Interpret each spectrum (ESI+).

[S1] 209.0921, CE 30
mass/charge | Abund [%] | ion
70.0656 | 9.1 | C4H8N+ (loss of C6H5NO3)
84.0812 | 12.3 | C5H10N+ (loss of C5H3NO3)
87.0445 | 28.6 | C4H7O2+ (loss of C6H6N2O)
100.0762 | 18.2 | C5H10NO+ (loss of C5H3NO2)
109.0765 | 10.7 | C6H9N2+ (loss of C4H4O3)
123.0923 | 100.0 | C7H11N2+ (loss of C3H2O3)
130.0506 | 10.0 | C5H8NO3+ (loss of C5H5N)
132.0485 | 28.7 | 
163.0329 | 15.5 | 
163.0761 | 11.6 | 
165.0554 | 10.0 | C9H9O3+ (loss of CH4N2)
181.0981 | 14.5 | C9H13N2O2+ (loss of CO)
191.0824 | 11.4 | C10H11N2O2+ (loss of H2O)
209.0933 | 80.8 | C10H13N2O3+ (precursor)
Interpretation: Likely formula C10H12N2O3 ([M+H]+, ion C10H13N2O3+).

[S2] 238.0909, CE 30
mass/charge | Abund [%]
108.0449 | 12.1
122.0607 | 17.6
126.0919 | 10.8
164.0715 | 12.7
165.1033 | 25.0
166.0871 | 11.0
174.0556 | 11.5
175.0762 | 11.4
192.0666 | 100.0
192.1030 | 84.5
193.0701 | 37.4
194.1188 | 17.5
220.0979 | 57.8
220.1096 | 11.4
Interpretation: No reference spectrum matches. No confident formula. Fragments with one fitting formula: 165.1033 C9H13N2O+, 126.0919 C7H12NO+, 122.0607 C7H8NO+, 108.0449 C6H6NO+.

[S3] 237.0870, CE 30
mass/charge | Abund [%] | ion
80.0499 | 14.3 | C5H6N+ (loss of C6H7NO4)
140.0327 | 4.1 | 
147.0231 | 4.1 | 
163.1240 | 3.3 | 
173.0720 | 5.2 | C10H9N2O+ (loss of CH2O2 + H2O)
191.0828 | 6.0 | C10H11N2O2+ (loss of CH2O2)
191.1189 | 3.5 | 
192.0667 | 100.0 | C10H10NO3+ (loss of CH3NO)
219.0780 | 2.9 | 
219.1138 | 4.3 | 
237.0861 | 33.6 | C11H13N2O4+ (precursor)
Interpretation: Best ion formula, uncertain: C11H13N2O4+. This scan alone may not settle the call.

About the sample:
Acquired on: Thermo Orbitrap Exploris 480
Material: feces
Extract: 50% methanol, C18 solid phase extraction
Clinical group: ME/CFS patient
Run details: sample source: Fecal sample; condition: MECFS; chromatography: Reversed phase; CORTECS UPLC T3 (50 x 2.1mm, 1.6um)
Title: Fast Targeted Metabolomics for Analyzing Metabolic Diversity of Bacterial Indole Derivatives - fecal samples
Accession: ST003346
